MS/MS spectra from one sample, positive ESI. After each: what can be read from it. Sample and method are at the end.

{"spectrum_id": "S1", "precursor_mz": 531.4879, "collision_energy": 35, "mz": [531.488,517.056,513.477,472.829,415.366,342.124,315.309,265.061,196.763], "h": [999,10,76,10,8,10,8,9,9], "ann": ["C34H63N2O2+ (precursor)","","C34H61N2O+ (H2O lost)","","C27H47N2O+ (C7H16O lost)","","","",""]}
Assignment: Best ion formula, uncertain: C34H63N2O2+. This scan alone may not settle the call. Estimated probability 0.77. Eluted at 3.1 min.

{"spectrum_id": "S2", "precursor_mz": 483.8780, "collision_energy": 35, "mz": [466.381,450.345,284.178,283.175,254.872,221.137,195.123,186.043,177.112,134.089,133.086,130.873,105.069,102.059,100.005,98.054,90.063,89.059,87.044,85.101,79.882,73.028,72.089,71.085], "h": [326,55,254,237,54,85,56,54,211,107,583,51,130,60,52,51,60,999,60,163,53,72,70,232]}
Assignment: Small ions: 105.069 C8H9+, 89.059 C4H9O2+, 87.044 C4H7O2+, 85.101 C6H13+, 73.028 C3H5O2+, 71.085 C5H11+. Often a marker: 89.059 (polyethylene glycol unit); isomers are possible. The spectrum may be mixed. Eluted at 3.1 min.

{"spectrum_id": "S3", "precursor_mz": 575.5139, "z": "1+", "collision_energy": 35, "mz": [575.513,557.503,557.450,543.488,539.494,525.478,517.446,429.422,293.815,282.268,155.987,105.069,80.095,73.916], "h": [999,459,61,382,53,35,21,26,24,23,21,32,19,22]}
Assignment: Formula candidates: C36H67N2O3+ 0.88. If right, neutral C36H66N2O3, [M+H]+. Under C36H67N2O3+: assigned ions: 557.503 C36H65N2O2+, 543.488 C35H63N2O2+, 539.494 C36H63N2O+, 105.069 C8H9+. Mass differences fit H2O to 557.503, CH4O to 543.488, 2 H2O to 539.494. Eluted at 3.1 min.

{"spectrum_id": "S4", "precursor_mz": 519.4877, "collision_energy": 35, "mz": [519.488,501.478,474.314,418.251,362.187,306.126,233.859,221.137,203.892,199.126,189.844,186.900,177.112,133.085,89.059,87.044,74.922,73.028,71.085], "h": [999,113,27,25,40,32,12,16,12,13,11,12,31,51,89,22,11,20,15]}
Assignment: Small ions: 89.059 C4H9O2+, 87.044 C4H7O2+, 73.028 C3H5O2+, 71.085 C5H11+. Often a marker: 89.059 (polyethylene glycol unit); isomers are possible. The spectrum may be mixed. Eluted at 3.1 min.

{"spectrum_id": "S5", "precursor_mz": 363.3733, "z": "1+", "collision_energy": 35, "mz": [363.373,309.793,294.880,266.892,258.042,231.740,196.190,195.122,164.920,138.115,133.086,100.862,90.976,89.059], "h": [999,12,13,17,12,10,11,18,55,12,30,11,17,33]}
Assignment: Small ions: 89.059 C4H9O2+. Often a marker: 89.059 (polyethylene glycol unit); isomers are possible. The spectrum may be mixed. Eluted at 3.1 min.

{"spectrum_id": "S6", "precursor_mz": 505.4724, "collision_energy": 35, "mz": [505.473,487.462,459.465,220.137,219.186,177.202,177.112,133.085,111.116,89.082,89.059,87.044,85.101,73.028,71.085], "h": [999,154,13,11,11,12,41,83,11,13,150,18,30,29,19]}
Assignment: Mass differences fit H2O to 487.462. Small ions: 111.116 C8H15+, 89.059 C4H9O2+, 87.044 C4H7O2+, 85.101 C6H13+, 73.028 C3H5O2+, 71.085 C5H11+. Often a marker: 89.059 (polyethylene glycol unit); isomers are possible. The spectrum may be mixed. Eluted at 3.1 min.

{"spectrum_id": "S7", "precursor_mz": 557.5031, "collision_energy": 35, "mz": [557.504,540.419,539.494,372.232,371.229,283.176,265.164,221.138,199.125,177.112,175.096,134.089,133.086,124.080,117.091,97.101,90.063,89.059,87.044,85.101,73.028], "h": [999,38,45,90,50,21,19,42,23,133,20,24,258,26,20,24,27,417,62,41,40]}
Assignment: Small ions: 97.101 C7H13+, 89.059 C4H9O2+, 87.044 C4H7O2+, 85.101 C6H13+, 73.028 C3H5O2+. Often a marker: 89.059 (polyethylene glycol unit); isomers are possible. The spectrum may be mixed. Eluted at 3.1 min.

{"spectrum_id": "S8", "precursor_mz": 824.5508, "z": "1+", "collision_energy": 35, "mz": [824.550,788.594,679.191,494.965,451.064,411.273,397.259,386.224,355.403,228.022,213.148,202.225,199.132,195.137,181.122,181.012,143.070,143.049,139.111,138.021,135.117,125.096,125.059,121.101,111.080,107.085,97.101], "h": [999,16,16,16,17,26,77,16,17,14,95,13,157,64,269,14,30,13,48,12,21,74,15,18,15,42,14], "ann": ["C45H78NO12+ (precursor)","","","","","C23H39O6+","C22H37O6+","","","","C12H21O3+","","C11H19O3+","C12H19O2+","C11H17O2+","C8H5O5+","C7H11O3+","C10H7O+","C9H15O+","","C10H15+","C8H13O+","C7H9O2+","C9H13+","C7H11O+","C8H11+","C7H13+"]}
Assignment: [M+NH4]+ of C45H74O12; a weak lead is CCC1CC2CCC(O2)C(C)C(=O)OC(C)CC2CCC(O2)C(C)C(=O)OC(C(C)C)CC2CCC(O2)C(C)C(=O)OC(C(C)C)CC2CCC(O2)C(C)C(=O)O1 or something close to it. Likely class: Carboxylic acids and derivatives. Estimated probability 0.52. Eluted at 3.1 min.
Chance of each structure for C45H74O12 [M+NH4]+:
21% CCC1CC2CCC(O2)C(C)C(=O)OC(C)CC2CCC(O2)C(C)C(=O)OC(C(C)C)CC2CCC(O2)C(C)C(=O)OC(C(C)C)CC2CCC(O2)C(C)C(=O)O1
16% CCC1CC2CCC(O2)C(C)C(=O)OC(C(C)C)CC2CCC(O2)C(C)C(=O)OC(C(C)C)CC2CCC(O2)C(C)C(=O)OC(C)CC2CCC(O2)C(C)C(=O)O1
6% CCC1CC2CCC(O2)C(C)C(=O)OC(CC)CC2CCC(O2)C(C)C(=O)OC(C(C)C)CC2CCC(O2)C(C)C(=O)OC(CC)CC2CCC(O2)C(C)C(=O)O1 (in silico)
57% not listed

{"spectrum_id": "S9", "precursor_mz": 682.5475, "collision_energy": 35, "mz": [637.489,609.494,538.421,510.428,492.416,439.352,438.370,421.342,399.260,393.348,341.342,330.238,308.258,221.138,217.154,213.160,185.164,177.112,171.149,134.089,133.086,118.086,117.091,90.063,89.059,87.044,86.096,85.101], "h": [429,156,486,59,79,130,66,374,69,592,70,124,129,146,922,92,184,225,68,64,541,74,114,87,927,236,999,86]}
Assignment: Mass differences fit C2H7N to 637.489. Small ions: 171.149 C9H19N2O+, 118.086 C5H12NO2+, 117.091 C6H13O2+, 89.059 C4H9O2+, 87.044 C4H7O2+, 86.096 C5H12N+, 85.101 C6H13+. Often a marker: 89.059 (polyethylene glycol unit), 86.096 (leucine or isoleucine immonium); isomers are possible. The spectrum may be mixed. Eluted at 3.1 min.

{"spectrum_id": "S10", "precursor_mz": 533.5037, "collision_energy": 35, "mz": [533.503,531.370,515.492,501.478,361.807,324.667,221.138,199.125,177.111,175.096,133.086,89.059,87.044,78.004,73.028], "h": [999,6,80,7,7,7,11,8,19,6,35,64,8,8,11], "ann": ["C34H65N2O2+ (precursor)","","C34H63N2O+ (H2O lost)","C33H61N2O+ (CH4O lost)","","","","","","","","","C4H7O2+","","C3H5O2+"]}
Assignment: Best ion formula, uncertain: C34H65N2O2+. This scan alone may not settle the call. Estimated probability 0.75. The spectrum may be mixed. Eluted at 3.1 min.

{"spectrum_id": "S11", "precursor_mz": 531.4880, "collision_energy": 35, "mz": [531.488,513.477,433.379,337.733,305.294,99.874,80.048,78.059], "h": [999,87,26,10,13,10,10,9], "ann": ["C34H63N2O2+ (precursor)","C34H61N2O+ (H2O lost)","C27H49N2O2+ (C7H14 lost)","","C20H37N2+","","",""]}
Assignment: Best ion formula, uncertain: C34H63N2O2+. This scan alone may not settle the call. Estimated probability 0.77. Eluted at 3.1 min.

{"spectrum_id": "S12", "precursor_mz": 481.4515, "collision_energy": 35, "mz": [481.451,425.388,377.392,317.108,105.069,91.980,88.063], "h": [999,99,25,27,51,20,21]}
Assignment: Formula candidates: C33H57N2+ 0.10. Mass differences fit C4H8 to 425.388. Small ions: 105.069 C8H9+. Eluted at 3.1 min.

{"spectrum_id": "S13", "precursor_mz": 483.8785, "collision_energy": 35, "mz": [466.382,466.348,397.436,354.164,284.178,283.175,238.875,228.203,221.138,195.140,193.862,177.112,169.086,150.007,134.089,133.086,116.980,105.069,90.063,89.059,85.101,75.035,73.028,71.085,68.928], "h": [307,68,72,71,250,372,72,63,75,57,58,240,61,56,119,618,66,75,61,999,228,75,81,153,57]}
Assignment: Small ions: 105.069 C8H9+, 89.059 C4H9O2+, 85.101 C6H13+, 73.028 C3H5O2+, 71.085 C5H11+. Often a marker: 89.059 (polyethylene glycol unit); isomers are possible. The spectrum may be mixed. Eluted at 3.1 min.

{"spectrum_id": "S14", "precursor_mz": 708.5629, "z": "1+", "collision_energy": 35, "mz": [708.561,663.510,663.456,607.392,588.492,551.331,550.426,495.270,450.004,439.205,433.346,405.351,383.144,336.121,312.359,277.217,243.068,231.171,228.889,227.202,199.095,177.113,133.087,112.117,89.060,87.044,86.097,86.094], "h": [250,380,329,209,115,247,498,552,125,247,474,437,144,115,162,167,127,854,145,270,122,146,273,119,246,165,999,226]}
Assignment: Small ions: 89.060 C4H9O2+, 87.044 C4H7O2+. Often a marker: 89.060 (polyethylene glycol unit); isomers are possible. Eluted at 3.2 min.

{"spectrum_id": "S15", "precursor_mz": 1168.8490, "z": "1+", "collision_energy": 35, "mz": [972.267,740.470,608.790,595.372,402.459,341.341,181.025,177.112,149.053,139.964,133.085,131.070,117.091,111.887,108.916], "h": [237,220,210,211,227,329,174,416,180,158,999,226,282,142,130], "ann": ["","","","","","C22H45O2+","","C8H17O4+","","","","C6H11O3+","C6H13O2+","",""]}
Assignment: C58H122NO21+; most likely C58H118O21 as [M+NH4]+. No structure assigned. This scan alone may not settle the call. Estimated probability 0.72. Eluted at 3.2 min.
Chance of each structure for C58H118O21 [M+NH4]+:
23% CCCCCCCCCCCCCCCCCCOCCOCCOCCOCCOCCOCCOCCOCCOCCOCCOCCOCCOCCOCCOCCOCCOCCOCCOCCOCCO
77% not listed

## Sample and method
Source: Homo sapiens
Mass spectrometer: Obitrap ID-X Tribrid
Decomposition stage: Skeletonised
Clinical group: deceased body donor
Time: 219 days post-mortem
Material: tibial bone
Method: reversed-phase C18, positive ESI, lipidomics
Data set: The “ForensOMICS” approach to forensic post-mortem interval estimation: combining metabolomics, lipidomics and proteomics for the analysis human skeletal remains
